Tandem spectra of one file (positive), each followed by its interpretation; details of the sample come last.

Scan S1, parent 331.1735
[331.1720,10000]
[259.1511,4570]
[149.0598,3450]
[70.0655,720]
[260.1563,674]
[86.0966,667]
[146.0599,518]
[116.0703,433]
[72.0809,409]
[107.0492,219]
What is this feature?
Low-mass fragments fit 116.0703 C5H10NO2+, 86.0966 C5H12N+, 72.0809 C4H10N+, 70.0655 C4H8N+. Possible markers: 70.0655 (proline immonium). No confident formula. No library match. Observed at 159 s.

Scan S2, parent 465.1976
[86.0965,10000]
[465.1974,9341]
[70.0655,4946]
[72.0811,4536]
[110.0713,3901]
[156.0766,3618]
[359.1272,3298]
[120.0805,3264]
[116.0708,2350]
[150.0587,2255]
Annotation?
Best ion formula, uncertain: C24H30N2NaO6+. Another ion of the same compound would help confirm this. Observed at 160 s.
Fragment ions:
70.0655 C4H8N+
72.0811 C4H10N+
86.0965 C5H12N+
116.0708 C5H10NO2+
120.0805 C8H10N+
465.1974 C24H30N2NaO6+ (precursor)

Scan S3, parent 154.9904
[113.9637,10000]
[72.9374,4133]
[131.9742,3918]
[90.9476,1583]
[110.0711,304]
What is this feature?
Likely inorganic or metal-containing ion. Observed at 160 s.

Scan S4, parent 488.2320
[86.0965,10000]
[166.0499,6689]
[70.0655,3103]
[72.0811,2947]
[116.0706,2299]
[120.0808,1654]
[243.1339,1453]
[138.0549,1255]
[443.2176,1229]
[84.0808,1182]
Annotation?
Low-mass fragments fit 120.0808 C8H10N+, 116.0706 C5H10NO2+, 86.0965 C5H12N+, 84.0808 C5H10N+, 72.0811 C4H10N+, 70.0655 C4H8N+. Possible markers: 120.0808 (phenylalanine immonium), 86.0965 (leucine or isoleucine immonium), 70.0655 (proline immonium). No confident formula. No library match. Observed at 161 s.

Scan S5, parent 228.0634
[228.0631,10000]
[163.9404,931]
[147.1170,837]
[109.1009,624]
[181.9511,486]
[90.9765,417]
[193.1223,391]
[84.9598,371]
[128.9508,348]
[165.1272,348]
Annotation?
Reads as iron adduct ion (FeC4H18N3O4+). A better scan would help confirm this. Observed at 162 s.

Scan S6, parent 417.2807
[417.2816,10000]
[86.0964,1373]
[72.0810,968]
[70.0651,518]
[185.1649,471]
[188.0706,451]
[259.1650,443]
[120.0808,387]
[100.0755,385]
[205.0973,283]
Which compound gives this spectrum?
Low-mass fragments fit 120.0808 C8H10N+, 86.0964 C5H12N+, 72.0810 C4H10N+, 70.0651 C4H8N+. Possible markers: 120.0808 (phenylalanine immonium), 86.0964 (leucine or isoleucine immonium), 70.0651 (proline immonium). No confident formula. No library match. Observed at 162 s.

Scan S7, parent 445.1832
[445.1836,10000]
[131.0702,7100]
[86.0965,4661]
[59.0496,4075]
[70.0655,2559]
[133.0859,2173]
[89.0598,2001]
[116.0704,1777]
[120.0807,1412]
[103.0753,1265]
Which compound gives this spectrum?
Low-mass fragments fit 120.0807 C8H10N+, 116.0704 C5H10NO2+, 89.0598 C4H9O2+, 86.0965 C5H12N+, 70.0655 C4H8N+, 59.0496 C3H7O+. Possible markers: 120.0807 (phenylalanine immonium), 89.0598 (polyethylene glycol unit), 86.0965 (leucine or isoleucine immonium). No confident formula. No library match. Observed at 164 s.

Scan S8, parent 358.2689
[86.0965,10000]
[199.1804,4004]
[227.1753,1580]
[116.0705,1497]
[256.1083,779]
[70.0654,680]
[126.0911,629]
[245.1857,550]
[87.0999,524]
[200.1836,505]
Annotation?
C18H36N3O4+; most likely C18H35N3O4 as [M+H]+. No structure assigned. Observed at 164 s.
Fragment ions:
70.0654 C4H8N+
86.0965 C5H12N+
116.0705 C5H10NO2+
126.0911 C7H12NO+
199.1804 C11H23N2O+
227.1753 C12H23N2O2+
245.1857 C12H25N2O3+
Chance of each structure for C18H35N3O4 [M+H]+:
Leu-leu-leu, CC(C)CC(N)C(=O)NC(CC(C)C)C(=O)NC(CC(C)C)C(=O)O (0.15)
Ile-Ile-Ile, CCC(C)C(N)C(=O)NC(C(=O)NC(C(=O)O)C(C)CC)C(C)CC (0.04)
not listed (0.81)

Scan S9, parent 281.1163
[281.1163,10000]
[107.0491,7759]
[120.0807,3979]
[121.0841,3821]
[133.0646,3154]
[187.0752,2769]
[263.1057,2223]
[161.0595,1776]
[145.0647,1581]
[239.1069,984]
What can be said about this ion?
Precursor loses H2O to 263.1057, C2H2O to 239.1069. Low-mass fragments fit 120.0807 C8H10N+. Possible markers: 120.0807 (phenylalanine immonium). No confident formula. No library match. Observed at 164 s.

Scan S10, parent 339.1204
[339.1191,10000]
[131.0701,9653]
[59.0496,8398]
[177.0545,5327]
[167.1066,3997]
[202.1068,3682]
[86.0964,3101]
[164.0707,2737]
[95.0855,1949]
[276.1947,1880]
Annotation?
Low-mass fragments fit 95.0855 C7H11+, 86.0964 C5H12N+, 59.0496 C3H7O+. Possible markers: 86.0964 (leucine or isoleucine immonium). No confident formula. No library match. Observed at 165 s.

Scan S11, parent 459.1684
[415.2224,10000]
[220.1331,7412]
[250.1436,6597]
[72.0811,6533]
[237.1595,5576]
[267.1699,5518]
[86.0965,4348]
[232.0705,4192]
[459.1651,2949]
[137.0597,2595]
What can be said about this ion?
Low-mass fragments fit 86.0965 C5H12N+, 72.0811 C4H10N+. Possible markers: 86.0965 (leucine or isoleucine immonium). No confident formula. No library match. Observed at 165 s.

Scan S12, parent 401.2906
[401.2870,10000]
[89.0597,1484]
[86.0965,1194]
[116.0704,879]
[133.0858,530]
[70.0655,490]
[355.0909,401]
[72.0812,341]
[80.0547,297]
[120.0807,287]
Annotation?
Low-mass fragments fit 120.0807 C8H10N+, 116.0704 C5H10NO2+, 89.0597 C4H9O2+, 86.0965 C5H12N+, 72.0812 C4H10N+, 70.0655 C4H8N+. Possible markers: 120.0807 (phenylalanine immonium), 89.0597 (polyethylene glycol unit), 86.0965 (leucine or isoleucine immonium). No confident formula. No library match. Observed at 165 s.

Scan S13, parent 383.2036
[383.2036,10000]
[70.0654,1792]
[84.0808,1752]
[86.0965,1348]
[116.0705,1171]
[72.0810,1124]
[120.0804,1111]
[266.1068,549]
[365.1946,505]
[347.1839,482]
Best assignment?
Precursor loses H2O to 365.1946, 2 H2O to 347.1839. Low-mass fragments fit 120.0804 C8H10N+, 116.0705 C5H10NO2+, 86.0965 C5H12N+, 84.0808 C5H10N+, 72.0810 C4H10N+, 70.0654 C4H8N+. Possible markers: 120.0804 (phenylalanine immonium), 86.0965 (leucine or isoleucine immonium), 84.0808 (lysine or pipecolate immonium). Candidate ion formulas, none certain: C14H32N4O6P+ 0.22. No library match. Observed at 166 s.

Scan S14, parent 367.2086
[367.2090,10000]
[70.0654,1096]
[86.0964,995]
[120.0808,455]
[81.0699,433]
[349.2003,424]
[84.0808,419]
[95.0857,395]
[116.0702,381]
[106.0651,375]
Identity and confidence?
Low-mass fragments fit 120.0808 C8H10N+, 116.0702 C5H10NO2+, 106.0651 C7H8N+, 95.0857 C7H11+, 86.0964 C5H12N+, 84.0808 C5H10N+, 81.0699 C6H9+, 70.0654 C4H8N+. Possible markers: 120.0808 (phenylalanine immonium), 86.0964 (leucine or isoleucine immonium), 84.0808 (lysine or pipecolate immonium). No confident formula. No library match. Observed at 166 s.

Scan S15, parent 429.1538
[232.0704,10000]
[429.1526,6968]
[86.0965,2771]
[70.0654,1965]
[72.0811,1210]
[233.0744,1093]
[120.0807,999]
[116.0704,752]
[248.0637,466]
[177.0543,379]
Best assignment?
Low-mass fragments fit 120.0807 C8H10N+, 116.0704 C5H10NO2+, 86.0965 C5H12N+, 72.0811 C4H10N+, 70.0654 C4H8N+. Possible markers: 86.0965 (leucine or isoleucine immonium), 70.0654 (proline immonium). No confident formula. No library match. Observed at 166 s.

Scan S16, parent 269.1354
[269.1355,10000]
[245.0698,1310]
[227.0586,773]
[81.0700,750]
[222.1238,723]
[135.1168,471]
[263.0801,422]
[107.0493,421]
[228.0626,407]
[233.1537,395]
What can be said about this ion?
Low-mass fragments fit 81.0700 C6H9+. No confident formula. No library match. Observed at 167 s.

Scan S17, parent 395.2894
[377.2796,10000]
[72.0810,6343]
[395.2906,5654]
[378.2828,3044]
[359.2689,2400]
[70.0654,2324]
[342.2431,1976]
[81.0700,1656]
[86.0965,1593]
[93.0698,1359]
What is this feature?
C22H39N2O4+; most likely C22H38N2O4 as [M+H]+. No structure assigned. Observed at 167 s.
Fragment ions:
70.0654 C4H8N+
72.0810 C4H10N+
81.0700 C6H9+
86.0965 C5H12N+
93.0698 C7H9+
342.2431 C22H32NO2+
359.2689 C22H35N2O2+
377.2796 C22H37N2O3+
395.2906 C22H39N2O4+ (precursor)

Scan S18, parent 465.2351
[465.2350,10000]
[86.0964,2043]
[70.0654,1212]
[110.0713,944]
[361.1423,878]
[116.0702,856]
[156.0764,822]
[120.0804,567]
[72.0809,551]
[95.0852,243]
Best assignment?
Low-mass fragments fit 120.0804 C8H10N+, 116.0702 C5H10NO2+, 95.0852 C7H11+, 86.0964 C5H12N+, 72.0809 C4H10N+, 70.0654 C4H8N+. Possible markers: 120.0804 (phenylalanine immonium), 86.0964 (leucine or isoleucine immonium), 70.0654 (proline immonium). No confident formula. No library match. Observed at 167 s.

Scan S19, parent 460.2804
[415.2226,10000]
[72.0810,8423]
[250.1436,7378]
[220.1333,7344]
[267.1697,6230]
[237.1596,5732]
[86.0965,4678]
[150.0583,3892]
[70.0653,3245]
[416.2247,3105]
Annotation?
Precursor loses C2H7N to 415.2226. Low-mass fragments fit 86.0965 C5H12N+, 72.0810 C4H10N+, 70.0653 C4H8N+. Possible markers: 86.0965 (leucine or isoleucine immonium), 70.0653 (proline immonium). Candidate ion formulas, none certain: C25H38N3O5+ 0.17. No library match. Observed at 167 s.

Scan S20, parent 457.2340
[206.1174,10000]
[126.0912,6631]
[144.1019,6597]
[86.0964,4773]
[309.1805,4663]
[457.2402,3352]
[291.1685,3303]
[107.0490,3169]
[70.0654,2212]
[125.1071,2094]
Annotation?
Best ion formula, uncertain: C25H33N2O6+. Observed at 168 s.
Fragment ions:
70.0654 C4H8N+
86.0964 C5H12N+
107.0490 C7H7O+
125.1071 C7H13N2+
126.0912 C7H12NO+
144.1019 C7H14NO2+
206.1174 C12H16NO2+
291.1685 C16H23N2O3+
309.1805 C16H25N2O4+
Chance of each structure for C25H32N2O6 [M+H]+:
O=C(O)CCCN(CCCNC(=O)CCc1ccc(O)cc1)C(=O)CCc1ccc(O)cc1 (in silico) (0.12)
not listed (0.88)

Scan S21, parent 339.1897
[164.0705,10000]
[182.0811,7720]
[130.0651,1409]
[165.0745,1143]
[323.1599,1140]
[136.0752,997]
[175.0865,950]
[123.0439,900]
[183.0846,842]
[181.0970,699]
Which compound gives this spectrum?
Low-mass fragments fit 130.0651 C9H8N+. Candidate ion formulas, none certain: C17H27N2O5+ 0.13. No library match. Observed at 168 s.

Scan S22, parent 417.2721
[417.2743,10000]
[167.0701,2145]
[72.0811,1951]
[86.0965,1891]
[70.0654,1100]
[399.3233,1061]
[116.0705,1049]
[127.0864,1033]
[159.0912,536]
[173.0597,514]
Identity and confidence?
Best ion formula, uncertain: C22H38N2NaO4+. Another ion of the same compound would help confirm this. Observed at 169 s.
Fragment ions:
70.0654 C4H8N+
72.0811 C4H10N+
86.0965 C5H12N+
116.0705 C5H10NO2+
127.0864 C6H11N2O+
159.0912 C10H11N2+
167.0701 C9H11O3+
173.0597 C11H9O2+
417.2743 C22H38N2NaO4+ (precursor)

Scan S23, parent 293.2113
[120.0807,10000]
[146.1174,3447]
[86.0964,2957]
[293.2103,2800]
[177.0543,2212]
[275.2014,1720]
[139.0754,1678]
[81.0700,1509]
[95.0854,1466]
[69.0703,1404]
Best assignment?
Precursor loses H2O to 275.2014. Low-mass fragments fit 95.0854 C7H11+, 86.0964 C5H12N+, 81.0700 C6H9+, 69.0703 C5H9+. Possible markers: 86.0964 (leucine or isoleucine immonium). No confident formula. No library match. Observed at 169 s.

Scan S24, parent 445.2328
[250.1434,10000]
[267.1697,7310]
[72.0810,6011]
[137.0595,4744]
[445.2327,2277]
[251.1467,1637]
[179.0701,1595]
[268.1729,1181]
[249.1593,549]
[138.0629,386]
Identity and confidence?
Tentatively JBIR-94, COc1cc(CCC(=O)NCCCCNC(=O)CCc2ccc(O)c(OC)c2)ccc1O (C24H32N2O6, [M+H]+). Likely class: Phenols. Observed at 169 s.
Fragment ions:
72.0810 C4H10N+
137.0595 C8H9O2+
179.0701 C10H11O3+
249.1593 C14H21N2O2+
250.1434 C14H20NO3+
267.1697 C14H23N2O3+
445.2327 C24H33N2O6+ (precursor)
Chance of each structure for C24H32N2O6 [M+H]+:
JBIR-94, COc1cc(CCC(=O)NCCCCNC(=O)CCc2ccc(O)c(OC)c2)ccc1O (0.70)
not listed (0.30)

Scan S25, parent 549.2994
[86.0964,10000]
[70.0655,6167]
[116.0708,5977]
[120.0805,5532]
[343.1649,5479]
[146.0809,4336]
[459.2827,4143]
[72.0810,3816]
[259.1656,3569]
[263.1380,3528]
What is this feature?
Best ion formula, uncertain: C26H41N6O7+. Another ion of the same compound would help confirm this. Observed at 169 s.
Fragment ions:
70.0655 C4H8N+
72.0810 C4H10N+
86.0964 C5H12N+
116.0708 C5H10NO2+
120.0805 C8H10N+
146.0809 C6H12NO3+
263.1380 C14H19N2O3+
343.1649 C19H23N2O4+

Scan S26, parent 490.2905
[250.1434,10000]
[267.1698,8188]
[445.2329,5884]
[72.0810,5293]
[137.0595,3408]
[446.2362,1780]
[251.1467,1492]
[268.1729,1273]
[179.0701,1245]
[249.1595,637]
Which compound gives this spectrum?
Best ion formula, uncertain: C26H40N3O6+. Observed at 170 s.
Fragment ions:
72.0810 C4H10N+
137.0595 C8H9O2+
179.0701 C10H11O3+
249.1595 C14H21N2O2+
250.1434 C14H20NO3+
267.1698 C14H23N2O3+
445.2329 C24H33N2O6+

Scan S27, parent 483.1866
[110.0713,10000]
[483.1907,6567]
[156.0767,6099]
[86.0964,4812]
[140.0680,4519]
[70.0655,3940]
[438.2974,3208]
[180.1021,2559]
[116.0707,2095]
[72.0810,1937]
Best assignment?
Low-mass fragments fit 116.0707 C5H10NO2+, 86.0964 C5H12N+, 72.0810 C4H10N+, 70.0655 C4H8N+. Possible markers: 86.0964 (leucine or isoleucine immonium), 70.0655 (proline immonium). No confident formula. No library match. Observed at 170 s.

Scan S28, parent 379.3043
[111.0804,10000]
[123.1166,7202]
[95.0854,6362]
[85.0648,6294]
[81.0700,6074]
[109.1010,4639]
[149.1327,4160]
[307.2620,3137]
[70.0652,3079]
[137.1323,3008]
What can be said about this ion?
Low-mass fragments fit 149.1327 C11H17+, 137.1323 C10H17+, 123.1166 C9H15+, 109.1010 C8H13+, 95.0854 C7H11+, 81.0700 C6H9+, 70.0652 C4H8N+. Possible markers: 70.0652 (proline immonium). No confident formula. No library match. Observed at 171 s.

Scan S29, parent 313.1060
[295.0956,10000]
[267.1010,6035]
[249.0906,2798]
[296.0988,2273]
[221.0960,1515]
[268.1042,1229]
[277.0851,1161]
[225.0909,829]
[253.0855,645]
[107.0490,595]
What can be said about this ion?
C18H17O5+; most likely C18H16O5 as [M+H]+. No structure assigned. Observed at 171 s.
Fragment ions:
107.0490 C7H7O+
221.0960 C16H13O+
225.0909 C15H13O2+
249.0906 C17H13O2+
253.0855 C16H13O3+
267.1010 C17H15O3+
277.0851 C18H13O3+
295.0956 C18H15O4+

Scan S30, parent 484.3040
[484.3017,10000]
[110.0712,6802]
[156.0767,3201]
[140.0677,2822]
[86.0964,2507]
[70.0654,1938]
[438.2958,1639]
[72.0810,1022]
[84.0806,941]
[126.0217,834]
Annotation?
Best ion formula, uncertain: C24H42N3O7+. A better scan would help confirm this. Observed at 171 s.
Fragment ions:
70.0654 C4H8N+
72.0810 C4H10N+
84.0806 C5H10N+
86.0964 C5H12N+
110.0712 C5H8N3+
156.0767 C6H10N3O2+
438.2958 C23H40N3O5+
484.3017 C24H42N3O7+ (precursor)

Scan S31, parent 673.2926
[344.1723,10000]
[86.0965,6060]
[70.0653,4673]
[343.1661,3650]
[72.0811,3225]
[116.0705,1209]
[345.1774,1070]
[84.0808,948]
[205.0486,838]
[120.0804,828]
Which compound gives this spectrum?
Low-mass fragments fit 120.0804 C8H10N+, 116.0705 C5H10NO2+, 86.0965 C5H12N+, 84.0808 C5H10N+, 72.0811 C4H10N+, 70.0653 C4H8N+. Possible markers: 86.0965 (leucine or isoleucine immonium), 70.0653 (proline immonium). No confident formula. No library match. Observed at 171 s.

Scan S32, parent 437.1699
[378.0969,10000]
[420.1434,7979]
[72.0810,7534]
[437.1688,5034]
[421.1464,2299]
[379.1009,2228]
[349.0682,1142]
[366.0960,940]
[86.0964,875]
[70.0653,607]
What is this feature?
Best ion formula, uncertain: C24H25N2O6+. A better scan would help confirm this. Observed at 172 s.
Fragment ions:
70.0653 C4H8N+
72.0810 C4H10N+
86.0964 C5H12N+
349.0682 C20H13O6+
366.0960 C20H16NO6+
378.0969 C21H16NO6+
420.1434 C24H22NO6+
437.1688 C24H25N2O6+ (precursor)

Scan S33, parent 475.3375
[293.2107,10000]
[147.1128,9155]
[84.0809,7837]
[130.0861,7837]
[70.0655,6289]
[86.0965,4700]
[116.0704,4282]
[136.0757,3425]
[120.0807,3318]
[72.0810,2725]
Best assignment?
Low-mass fragments fit 120.0807 C8H10N+, 116.0704 C5H10NO2+, 86.0965 C5H12N+, 84.0809 C5H10N+, 72.0810 C4H10N+, 70.0655 C4H8N+. Possible markers: 120.0807 (phenylalanine immonium), 86.0965 (leucine or isoleucine immonium), 84.0809 (lysine or pipecolate immonium). No confident formula. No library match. Observed at 173 s.

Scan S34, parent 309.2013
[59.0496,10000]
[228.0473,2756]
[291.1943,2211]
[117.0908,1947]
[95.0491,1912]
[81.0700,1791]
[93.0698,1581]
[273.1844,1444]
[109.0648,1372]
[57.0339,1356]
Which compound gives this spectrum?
Low-mass fragments fit 93.0698 C7H9+, 81.0700 C6H9+, 59.0496 C3H7O+, 57.0339 C3H5O+. Candidate ion formulas, none certain: C13H29N2O6+ 0.26. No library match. Observed at 174 s.

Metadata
Organism: Mus musculus
Mass spectrometer: Q Exactive
Method: C18 UHPLC, Q Exactive, positive mode
Strain: C57BL/6N
Material: feces
Data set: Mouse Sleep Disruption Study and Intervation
